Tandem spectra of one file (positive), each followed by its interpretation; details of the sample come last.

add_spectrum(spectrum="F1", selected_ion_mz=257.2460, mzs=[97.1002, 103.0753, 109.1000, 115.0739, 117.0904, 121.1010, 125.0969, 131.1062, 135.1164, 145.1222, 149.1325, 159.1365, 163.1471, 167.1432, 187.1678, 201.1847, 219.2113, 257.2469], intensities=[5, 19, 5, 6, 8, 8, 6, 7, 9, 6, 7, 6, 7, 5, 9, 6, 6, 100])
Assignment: Best ion formula, uncertain: C16H33O2+. Estimated probability 0.80. Elutes at 7.7 min.
Candidates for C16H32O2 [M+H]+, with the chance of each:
Methyl pentadecanoate, CCCCCCCCCCCCCCC(=O)OC 0.09
none of these 0.91
Fragment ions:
257.2469: precursor
201.1847: C12H25O2+ (C4H8 lost)
187.1678: C11H23O2+ (C5H10 lost)
159.1365: C9H19O2+ (C7H14 lost)
145.1222: C8H17O2+ (C8H16 lost)
135.1164: C10H15+ (C6H18O2 lost)
131.1062: C7H15O2+ (C9H18 lost)
125.0969: C8H13O+ (C8H20O lost)
121.1010: C9H13+ (C7H20O2 lost)
117.0904: C6H13O2+ (C10H20 lost)
115.0739: C6H11O2+ (C10H22 lost)
109.1000: C8H13+ (C8H20O2 lost)
103.0753: C5H11O2+ (C11H22 lost)
97.1002: C7H13+ (C9H20O2 lost)

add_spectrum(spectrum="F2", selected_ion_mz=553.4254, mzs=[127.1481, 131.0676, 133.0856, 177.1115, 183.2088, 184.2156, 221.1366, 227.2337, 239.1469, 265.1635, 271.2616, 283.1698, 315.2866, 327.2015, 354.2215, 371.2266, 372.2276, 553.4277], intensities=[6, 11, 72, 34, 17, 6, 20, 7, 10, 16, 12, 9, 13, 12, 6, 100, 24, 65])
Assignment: Best ion formula, uncertain: C29H61O9+. Estimated probability 0.69. Elutes at 6.9 min.
Candidates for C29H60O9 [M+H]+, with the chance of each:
CCCCCCCCCCCC(C)OCCOCCOCCOCCOCCOCCOCCOCCO 0.21
none of these 0.79
Fragment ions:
553.4277: precursor
371.2266: C16H35O9+ (C13H26 lost)
327.2015: C14H31O8+
315.2866: C19H39O3+
271.2616: C17H35O2+
265.1635: C12H25O6+
239.1469: C10H23O6+
227.2337: C15H31O+
221.1366: C10H21O5+
183.2088: C13H27+
177.1115: C8H17O4+
133.0856: C6H13O3+
127.1481: C9H19+

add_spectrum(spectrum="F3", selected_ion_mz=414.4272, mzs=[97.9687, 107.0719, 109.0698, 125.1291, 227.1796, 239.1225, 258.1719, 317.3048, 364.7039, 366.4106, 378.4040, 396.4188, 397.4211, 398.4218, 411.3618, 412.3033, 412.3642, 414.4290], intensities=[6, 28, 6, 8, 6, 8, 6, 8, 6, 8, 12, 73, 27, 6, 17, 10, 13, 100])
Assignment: Best ion formula, uncertain: C26H56NO2+. A better scan would help confirm this. Estimated probability 0.71. Elutes at 7.7 min.
Fragment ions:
414.4290: precursor
396.4188: C26H54NO+ (H2O lost)
378.4040: C26H52N+ (2 H2O lost)
366.4106: C25H52N+ (CH4O2 lost)

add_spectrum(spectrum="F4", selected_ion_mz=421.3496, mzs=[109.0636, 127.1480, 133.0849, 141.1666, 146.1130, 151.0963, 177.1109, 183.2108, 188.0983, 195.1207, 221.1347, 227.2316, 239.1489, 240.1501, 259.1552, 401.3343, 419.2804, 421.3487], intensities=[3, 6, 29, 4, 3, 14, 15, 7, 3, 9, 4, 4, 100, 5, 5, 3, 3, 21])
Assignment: C23H49O6+; most likely C23H48O6 as [M+H]+. No structure assigned. Likely class: Organooxygen compounds. Estimated probability 0.85. Elutes at 6.8 min.
Candidates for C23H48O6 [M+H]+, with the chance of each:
CCCCCCCCCCCC(C)OCCOCCOCCOCCOCCO (in silico) 0.08
2-[2-[2-[2-(2-tridecoxyethoxy)ethoxy]ethoxy]ethoxy]ethanol, CCCCCCCCCCCCCOCCOCCOCCOCCOCCO 0.07
CCCCCCCCCC(CCC)OCCOCCOCCOCCOCCO 0.04
none of these 0.81
Fragment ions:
421.3487: precursor
239.1489: C10H23O6+ (C13H26 lost)
221.1347: C10H21O5+
195.1207: C8H19O5+
183.2108: C13H27+
151.0963: C6H15O4+
127.1480: C9H19+

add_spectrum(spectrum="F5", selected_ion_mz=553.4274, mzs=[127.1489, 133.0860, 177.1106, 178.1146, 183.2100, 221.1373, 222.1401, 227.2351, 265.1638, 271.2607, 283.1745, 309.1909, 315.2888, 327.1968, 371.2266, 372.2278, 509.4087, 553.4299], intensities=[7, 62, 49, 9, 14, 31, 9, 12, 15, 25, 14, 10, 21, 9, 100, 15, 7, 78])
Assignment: Best ion formula, uncertain: C29H61O9+. A better scan would help confirm this. Estimated probability 0.76. Elutes at 6.8 min.
Fragment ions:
553.4299: precursor
371.2266: C16H35O9+ (C13H26 lost)
327.1968: C14H31O8+
315.2888: C19H39O3+
309.1909: C14H29O7+
283.1745: C12H27O7+
271.2607: C17H35O2+
265.1638: C12H25O6+
227.2351: C15H31O+
221.1373: C10H21O5+
183.2100: C13H27+
177.1106: C8H17O4+
133.0860: C6H13O3+
127.1489: C9H19+

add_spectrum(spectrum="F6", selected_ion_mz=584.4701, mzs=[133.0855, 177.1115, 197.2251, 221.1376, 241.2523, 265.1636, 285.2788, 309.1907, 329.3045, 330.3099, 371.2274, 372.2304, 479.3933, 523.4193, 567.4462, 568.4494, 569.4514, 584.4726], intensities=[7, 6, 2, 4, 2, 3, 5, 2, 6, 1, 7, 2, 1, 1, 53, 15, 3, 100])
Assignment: [M+NH4]+ of C30H62O9; a weak lead is CCCCCCCCCCCCCCOCCOCCOCCOCCOCCOCCOCCOCCO or something close to it. Likely class: Organooxygen compounds. Estimated probability 0.52. Elutes at 7.3 min.
Candidates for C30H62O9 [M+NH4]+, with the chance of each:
CCCCCCCCCCCCCCOCCOCCOCCOCCOCCOCCOCCOCCO 0.52
none of these 0.48
Fragment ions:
584.4726: precursor
567.4462: C30H63O9+ (NH3 lost)
371.2274: C16H35O9+
285.2788: C18H37O2+
265.1636: C12H25O6+
221.1376: C10H21O5+
177.1115: C8H17O4+
133.0855: C6H13O3+

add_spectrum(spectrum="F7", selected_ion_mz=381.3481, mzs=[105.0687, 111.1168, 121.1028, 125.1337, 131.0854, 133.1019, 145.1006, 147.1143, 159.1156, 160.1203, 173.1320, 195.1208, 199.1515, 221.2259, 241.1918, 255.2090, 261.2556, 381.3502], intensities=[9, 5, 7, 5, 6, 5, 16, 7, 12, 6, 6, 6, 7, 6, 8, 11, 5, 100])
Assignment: Best ion formula, uncertain: C28H45+. A better scan would help confirm this. Estimated probability 0.75. Elutes at 6.9 min.
Fragment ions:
381.3502: precursor
261.2556: C19H33+ (C9H12 lost)
255.2090: C19H27+ (C9H18 lost)
241.1918: C18H25+ (C10H20 lost)
221.2259: C16H29+ (C12H16 lost)
173.1320: C13H17+
159.1156: C12H15+
147.1143: C11H15+
145.1006: C11H13+
133.1019: C10H13+
131.0854: C10H11+
111.1168: C8H15+
105.0687: C8H9+

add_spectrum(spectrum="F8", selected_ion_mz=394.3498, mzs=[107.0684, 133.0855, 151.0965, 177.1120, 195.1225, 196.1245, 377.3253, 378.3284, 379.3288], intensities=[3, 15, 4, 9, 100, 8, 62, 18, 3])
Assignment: Best ion formula, uncertain: C21H48NO5+. Likely class: Organooxygen compounds. Estimated probability 0.85. Elutes at 6.8 min.
Candidates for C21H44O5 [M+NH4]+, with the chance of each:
2-[2-[2-(2-tridecoxyethoxy)ethoxy]ethoxy]ethanol, CCCCCCCCCCCCCOCCOCCOCCOCCO 0.11
none of these 0.89
Fragment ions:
377.3253: C21H45O5+ (NH3 lost)
195.1225: C8H19O5+ (C13H29N lost)
151.0965: C6H15O4+

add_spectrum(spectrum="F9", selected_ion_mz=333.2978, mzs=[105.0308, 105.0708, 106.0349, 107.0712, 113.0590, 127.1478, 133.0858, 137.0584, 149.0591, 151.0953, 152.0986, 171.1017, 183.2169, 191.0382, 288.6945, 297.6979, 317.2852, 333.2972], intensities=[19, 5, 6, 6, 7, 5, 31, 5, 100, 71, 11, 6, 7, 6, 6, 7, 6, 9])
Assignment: C19H41O4+; most likely C19H40O4 as [M+H]+. No structure assigned. Elutes at 6.8 min.

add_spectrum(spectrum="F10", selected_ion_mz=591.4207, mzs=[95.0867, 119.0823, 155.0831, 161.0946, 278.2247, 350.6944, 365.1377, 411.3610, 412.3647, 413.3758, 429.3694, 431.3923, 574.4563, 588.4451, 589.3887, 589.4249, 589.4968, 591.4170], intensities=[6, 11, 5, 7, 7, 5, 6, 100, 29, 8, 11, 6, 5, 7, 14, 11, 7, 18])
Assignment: Best ion formula, uncertain: C35H59O7+. A better scan would help confirm this. Estimated probability 0.77. Elutes at 7.3 min.
Fragment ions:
591.4170: precursor
429.3694: C29H49O2+ (C6H10O5 lost)
413.3758: C29H49O+ (C6H10O6 lost)
411.3610: C29H47O+ (C6H12O6 lost)
161.0946: C11H13O+
155.0831: C12H11+
95.0867: C7H11+

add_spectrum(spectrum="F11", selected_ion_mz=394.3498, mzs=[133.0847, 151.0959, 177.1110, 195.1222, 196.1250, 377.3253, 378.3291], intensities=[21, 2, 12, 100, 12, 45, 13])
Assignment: [M+NH4]+ of C21H44O5; a weak lead is 2-[2-[2-(2-tridecan-7-yloxyethoxy)ethoxy]ethoxy]ethanol, CCCCCCC(CCCCCC)OCCOCCOCCOCCO or something close to it. Likely class: Organooxygen compounds. A better scan would help confirm this. Estimated probability 0.51. Elutes at 6.8 min.
Candidates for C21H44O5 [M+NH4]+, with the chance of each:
2-[2-[2-(2-tridecoxyethoxy)ethoxy]ethoxy]ethanol, CCCCCCCCCCCCCOCCOCCOCCOCCO 0.30
2-[2-[2-(2-tridecan-7-yloxyethoxy)ethoxy]ethoxy]ethanol, CCCCCCC(CCCCCC)OCCOCCOCCOCCO 0.03
CCCCCCCCCCCC(C)OCCOCCOCCOCCO (in silico) 0.03
none of these 0.64
Fragment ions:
377.3253: C21H45O5+ (NH3 lost)
195.1222: C8H19O5+ (C13H29N lost)

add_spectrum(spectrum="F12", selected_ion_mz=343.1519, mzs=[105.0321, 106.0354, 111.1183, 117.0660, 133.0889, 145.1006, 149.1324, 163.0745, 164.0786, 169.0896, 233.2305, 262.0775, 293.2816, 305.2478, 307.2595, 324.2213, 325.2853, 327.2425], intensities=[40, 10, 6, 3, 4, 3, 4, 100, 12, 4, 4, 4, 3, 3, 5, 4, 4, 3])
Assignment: [M+H]+ of C20H22O5; a weak lead is Di(propylene glycol) dibenzoate, CC(COCC(C)OC(=O)c1ccccc1)OC(=O)c1ccccc1 or something close to it. A better scan would help confirm this. Estimated probability 0.51. Elutes at 7.0 min.
Candidates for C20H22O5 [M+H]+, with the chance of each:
Di(propylene glycol) dibenzoate, CC(COCC(C)OC(=O)c1ccccc1)OC(=O)c1ccccc1 0.33
2-(2-benzoyloxypropoxy)propyl benzoate, CC(COC(=O)c1ccccc1)OCC(C)OC(=O)c1ccccc1 0.19
3-(3-benzoyloxypropoxy)propyl benzoate, O=C(OCCCOCCCOC(=O)c1ccccc1)c1ccccc1 0.10
3-(2-benzoyloxypropoxy)propyl benzoate, CC(COCCCOC(=O)c1ccccc1)OC(=O)c1ccccc1 0.03
none of these 0.35
Fragment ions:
163.0745: C10H11O2+ (C10H12O3 lost)
105.0321: C7H5O+

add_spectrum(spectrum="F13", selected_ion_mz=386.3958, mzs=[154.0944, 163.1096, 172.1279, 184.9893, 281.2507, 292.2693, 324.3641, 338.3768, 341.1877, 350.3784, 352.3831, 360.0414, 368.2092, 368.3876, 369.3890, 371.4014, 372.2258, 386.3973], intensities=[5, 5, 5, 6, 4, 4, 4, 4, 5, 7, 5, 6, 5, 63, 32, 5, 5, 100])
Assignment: Best ion formula, uncertain: C24H52NO2+. A better scan would help confirm this. Estimated probability 0.79. Elutes at 7.1 min.
Fragment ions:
386.3973: precursor
368.3876: C24H50NO+ (H2O lost)
350.3784: C24H48N+ (2 H2O lost)
338.3768: C23H48N+ (CH4O2 lost)
324.3641: C22H46N+ (C2H6O2 lost)

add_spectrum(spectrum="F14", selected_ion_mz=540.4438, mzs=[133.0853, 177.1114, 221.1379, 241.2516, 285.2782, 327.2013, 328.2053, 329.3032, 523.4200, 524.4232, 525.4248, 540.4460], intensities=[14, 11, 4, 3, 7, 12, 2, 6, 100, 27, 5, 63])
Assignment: [M+NH4]+ of C28H58O8; a weak lead is CCCCCCCCCCCCCCOCCOCCOCCOCCOCCOCCOCCO or something close to it. Likely class: Organooxygen compounds. Estimated probability 0.66. Elutes at 7.3 min.
Candidates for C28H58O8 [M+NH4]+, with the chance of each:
CCCCCCCCCCCCCCOCCOCCOCCOCCOCCOCCOCCO 0.66
none of these 0.34
Fragment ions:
540.4460: precursor
523.4200: C28H59O8+ (NH3 lost)
327.2013: C14H31O8+
285.2782: C18H37O2+

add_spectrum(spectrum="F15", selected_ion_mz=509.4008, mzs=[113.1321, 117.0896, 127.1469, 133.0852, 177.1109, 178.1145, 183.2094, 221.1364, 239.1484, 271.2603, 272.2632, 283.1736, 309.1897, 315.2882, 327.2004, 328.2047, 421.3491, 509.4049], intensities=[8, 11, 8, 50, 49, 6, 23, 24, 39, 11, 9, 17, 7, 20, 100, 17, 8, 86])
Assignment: C27H57O8+; most likely C27H56O8 as [M+H]+. No structure assigned. A better scan would help confirm this. Estimated probability 0.79. Elutes at 6.8 min.
Candidates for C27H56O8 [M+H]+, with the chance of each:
CCCCCCCCCCCCCOCCOCCOCCOCCOCCOCCOCCO 0.20
CC(C)CCCCCCCCCCOCCOCCOCCOCCOCCOCCOCCO 0.08
none of these 0.72
Fragment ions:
509.4049: precursor
421.3491: C23H49O6+ (C4H8O2 lost)
327.2004: C14H31O8+ (C13H26 lost)
315.2882: C19H39O3+ (C8H18O5 lost)
309.1897: C14H29O7+
283.1736: C12H27O7+
271.2603: C17H35O2+
239.1484: C10H23O6+
183.2094: C13H27+
127.1469: C9H19+
117.0896: C6H13O2+
113.1321: C8H17+

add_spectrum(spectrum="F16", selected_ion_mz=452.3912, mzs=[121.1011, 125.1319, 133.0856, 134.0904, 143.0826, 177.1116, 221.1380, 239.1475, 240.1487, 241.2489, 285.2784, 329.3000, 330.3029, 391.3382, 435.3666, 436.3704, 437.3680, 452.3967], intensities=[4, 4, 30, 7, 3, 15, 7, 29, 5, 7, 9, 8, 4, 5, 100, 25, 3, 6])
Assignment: [M+NH4]+ of C24H50O6; a weak lead is CCCCCCCCCCCCCCOCCOCCOCCOCCOCCO or something close to it. Likely class: Organooxygen compounds. Estimated probability 0.50. Elutes at 7.4 min.
Candidates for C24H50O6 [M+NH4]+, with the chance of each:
CCCCCCCCCCCCCCOCCOCCOCCOCCOCCO 0.50
none of these 0.50
Fragment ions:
452.3967: precursor
435.3666: C24H51O6+ (NH3 lost)
391.3382: C22H47O5+ (C2H7NO lost)
241.2489: C16H33O+
239.1475: C10H23O6+

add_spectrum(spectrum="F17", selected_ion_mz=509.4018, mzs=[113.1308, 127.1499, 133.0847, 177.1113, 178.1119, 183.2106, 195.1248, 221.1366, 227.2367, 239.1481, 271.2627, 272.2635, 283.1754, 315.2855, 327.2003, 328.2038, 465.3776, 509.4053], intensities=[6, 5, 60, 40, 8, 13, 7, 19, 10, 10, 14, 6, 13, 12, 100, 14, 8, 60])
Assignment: C27H57O8+; most likely C27H56O8 as [M+H]+. No structure assigned. A better scan would help confirm this. Estimated probability 0.79. Elutes at 6.8 min.
Candidates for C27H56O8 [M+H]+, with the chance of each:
CCCCCCCCCCCCCOCCOCCOCCOCCOCCOCCOCCO 0.20
CC(C)CCCCCCCCCCOCCOCCOCCOCCOCCOCCOCCO 0.08
none of these 0.72
Fragment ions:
509.4053: precursor
465.3776: C25H53O7+ (C2H4O lost)
327.2003: C14H31O8+ (C13H26 lost)
315.2855: C19H39O3+ (C8H18O5 lost)
283.1754: C12H27O7+
271.2627: C17H35O2+
239.1481: C10H23O6+
227.2367: C15H31O+
183.2106: C13H27+
113.1308: C8H17+

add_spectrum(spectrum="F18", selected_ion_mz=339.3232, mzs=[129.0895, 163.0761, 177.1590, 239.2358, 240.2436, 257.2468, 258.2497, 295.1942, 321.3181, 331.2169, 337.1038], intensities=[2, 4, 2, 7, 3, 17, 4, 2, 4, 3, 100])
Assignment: Best ion formula, uncertain: C22H43O2+. A better scan would help confirm this. Some main peaks are unassigned, so the spectrum may be mixed. Elutes at 7.6 min.

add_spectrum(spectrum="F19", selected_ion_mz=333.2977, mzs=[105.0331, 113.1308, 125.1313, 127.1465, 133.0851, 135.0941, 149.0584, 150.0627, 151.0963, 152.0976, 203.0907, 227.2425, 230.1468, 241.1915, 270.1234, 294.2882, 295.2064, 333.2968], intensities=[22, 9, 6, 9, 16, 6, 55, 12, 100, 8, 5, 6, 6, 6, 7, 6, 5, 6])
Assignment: Best ion formula, uncertain: C19H41O4+. A better scan would help confirm this. Estimated probability 0.64. Elutes at 6.8 min.
Candidates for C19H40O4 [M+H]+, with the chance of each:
2-[2-(2-tridecoxyethoxy)ethoxy]ethanol, CCCCCCCCCCCCCOCCOCCOCCO 0.23
2-[2-[2-(11-methyldodecoxy)ethoxy]ethoxy]ethanol, CC(C)CCCCCCCCCCOCCOCCOCCO 0.04
none of these 0.73
Fragment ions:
333.2968: precursor
151.0963: C6H15O4+ (C13H26 lost)
127.1465: C9H19+
125.1313: C9H17+
113.1308: C8H17+

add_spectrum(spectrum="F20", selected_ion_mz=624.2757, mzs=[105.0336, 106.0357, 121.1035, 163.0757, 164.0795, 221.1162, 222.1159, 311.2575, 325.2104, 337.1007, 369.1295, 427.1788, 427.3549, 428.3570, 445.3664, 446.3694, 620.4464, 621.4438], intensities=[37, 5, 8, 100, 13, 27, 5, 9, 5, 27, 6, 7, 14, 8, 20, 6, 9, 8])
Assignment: C34H42NO10+; most likely C34H38O10 as [M+NH4]+. No structure assigned. Likely class: Benzene and substituted derivatives. A better scan would help confirm this. Estimated probability 0.91. Elutes at 6.9 min.
Fragment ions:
369.1295: C21H21O6+
221.1162: C13H17O3+
163.0757: C10H11O2+
105.0336: C7H5O+

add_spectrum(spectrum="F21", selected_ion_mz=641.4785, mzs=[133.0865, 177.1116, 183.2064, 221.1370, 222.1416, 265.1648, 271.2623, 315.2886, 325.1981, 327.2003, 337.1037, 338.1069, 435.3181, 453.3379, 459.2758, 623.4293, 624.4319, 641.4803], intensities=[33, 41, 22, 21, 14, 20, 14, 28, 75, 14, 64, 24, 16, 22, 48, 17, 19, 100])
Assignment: C33H69O11+; most likely C33H68O11 as [M+H]+. No structure assigned. Likely class: Organooxygen compounds. Estimated probability 0.90. Elutes at 6.8 min.
Candidates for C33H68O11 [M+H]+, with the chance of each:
C13-Alcohol-10-ethoxylate, CCCCCCCCCCCCCOCCOCCOCCOCCOCCOCCOCCOCCOCCOCCO 0.23
CC(C)CCCCCCCCCCOCCOCCOCCOCCOCCOCCOCCOCCOCCOCCO 0.07
none of these 0.70
Fragment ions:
641.4803: precursor
459.2758: C20H43O11+ (C13H26 lost)
453.3379: C23H49O8+ (C10H20O3 lost)
325.1981: C18H29O5+
315.2886: C19H39O3+
271.2623: C17H35O2+
265.1648: C12H25O6+
221.1370: C10H21O5+
177.1116: C8H17O4+
133.0865: C6H13O3+

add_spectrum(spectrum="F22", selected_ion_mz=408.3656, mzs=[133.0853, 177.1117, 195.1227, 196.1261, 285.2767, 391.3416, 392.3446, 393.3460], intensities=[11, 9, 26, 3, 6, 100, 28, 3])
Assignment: [M+NH4]+ of C22H46O5; a weak lead is 2-[2-[2-(2-tetradecoxyethoxy)ethoxy]ethoxy]ethanol, CCCCCCCCCCCCCCOCCOCCOCCOCCO or something close to it. Likely class: Organooxygen compounds. Estimated probability 0.62. Elutes at 7.4 min.
Candidates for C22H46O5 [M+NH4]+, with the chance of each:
2-[2-[2-(2-tetradecoxyethoxy)ethoxy]ethoxy]ethanol, CCCCCCCCCCCCCCOCCOCCOCCOCCO 0.62
none of these 0.38
Fragment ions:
391.3416: C22H47O5+ (NH3 lost)
195.1227: C8H19O5+

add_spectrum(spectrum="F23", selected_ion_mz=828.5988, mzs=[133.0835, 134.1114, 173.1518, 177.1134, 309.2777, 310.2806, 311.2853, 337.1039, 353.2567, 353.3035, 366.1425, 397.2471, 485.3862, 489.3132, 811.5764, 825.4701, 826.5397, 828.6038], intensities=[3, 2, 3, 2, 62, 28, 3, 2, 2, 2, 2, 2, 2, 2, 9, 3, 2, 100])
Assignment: [M+NH4]+ of C42H82O14; a weak lead is CCCCCCCCC=CCCCCCCCC(=O)OCCOCCOCCOCCOCCOCCOCCOCCOCCOCCOCCOCCO or something close to it. Estimated probability 0.53. Elutes at 7.6 min.
Candidates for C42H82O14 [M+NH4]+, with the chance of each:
CCCCCCCCC=CCCCCCCCC(=O)OCCOCCOCCOCCOCCOCCOCCOCCOCCOCCOCCOCCO 0.53
CCCCCCCCC=CCCCCCCCC(=O)C(O)COCCOCCOCCOCCOCCOCCOCCOCCOCCOCCOCCO 0.05
none of these 0.42
Fragment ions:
828.6038: precursor
811.5764: C42H83O14+ (NH3 lost)
309.2777: C20H37O2+
173.1518: C10H21O2+
133.0835: C6H13O3+

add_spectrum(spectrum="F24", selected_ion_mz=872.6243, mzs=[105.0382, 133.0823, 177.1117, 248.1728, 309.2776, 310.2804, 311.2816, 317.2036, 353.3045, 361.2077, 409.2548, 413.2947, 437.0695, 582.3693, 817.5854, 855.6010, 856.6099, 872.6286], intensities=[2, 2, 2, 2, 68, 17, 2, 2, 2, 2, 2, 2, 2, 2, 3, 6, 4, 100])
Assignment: Best ion formula, uncertain: C44H90NO15+. Estimated probability 0.50. Elutes at 7.6 min.
Candidates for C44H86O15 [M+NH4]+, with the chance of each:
CCCCCCCCC=CCCCCCCCC(=O)OCCOCCOCCOCCOCCOCCOCCOCCOCCOCCOCCOCCOCCO (in silico) 0.22
none of these 0.78
Fragment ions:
872.6286: precursor
855.6010: C44H87O15+ (NH3 lost)
817.5854: C41H85O15+ (C3H5N lost)
309.2776: C20H37O2+

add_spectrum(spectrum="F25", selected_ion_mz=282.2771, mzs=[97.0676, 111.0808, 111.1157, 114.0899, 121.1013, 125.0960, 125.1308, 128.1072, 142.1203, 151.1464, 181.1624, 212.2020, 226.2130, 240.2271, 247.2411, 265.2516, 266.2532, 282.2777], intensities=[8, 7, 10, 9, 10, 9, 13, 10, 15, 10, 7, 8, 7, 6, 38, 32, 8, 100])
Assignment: Probably FA 18:1 amide, C18H35NO, as [M+H]+. Estimated probability 0.75. Elutes at 7.3 min.
Fragment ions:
282.2777: precursor
265.2516: C18H33O+ (NH3 lost)
247.2411: C18H31+ (H2O + NH3 lost)
226.2130: C14H28NO+ (C4H8 lost)
212.2020: C13H26NO+ (C5H10 lost)
151.1464: C11H19+ (C7H17NO lost)
142.1203: C8H16NO+ (C10H20 lost)
128.1072: C7H14NO+ (C11H22 lost)
125.1308: C9H17+ (C9H19NO lost)
125.0960: C8H13O+ (C10H23N lost)
121.1013: C9H13+ (C9H23NO lost)
114.0899: C6H12NO+ (C12H24 lost)
111.1157: C8H15+ (C10H21NO lost)
111.0808: C7H11O+ (C11H25N lost)

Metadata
Species: Homo sapiens
Mass spectrometer: maXis
Sample: material: skin swab
Project: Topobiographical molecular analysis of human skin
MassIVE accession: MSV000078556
